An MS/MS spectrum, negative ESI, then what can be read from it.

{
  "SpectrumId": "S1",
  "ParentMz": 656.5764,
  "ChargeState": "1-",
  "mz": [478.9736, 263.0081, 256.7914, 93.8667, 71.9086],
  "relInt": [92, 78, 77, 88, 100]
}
Reads as inorganic or metal-containing ion. Estimated probability 0.65. Eluted at 7.5 min. CE 30.

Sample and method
Source: Homo sapiens
Instrument: Thermo Q Exactive HF hybrid Orbitrap
Material: iPSC-derived cardiomyocytes
Time: 12 days
Genotype: wild type
Method: reversed phase C18, negative mode
Mass range: lowmz
Treatment: fatty acid supplementation
Title: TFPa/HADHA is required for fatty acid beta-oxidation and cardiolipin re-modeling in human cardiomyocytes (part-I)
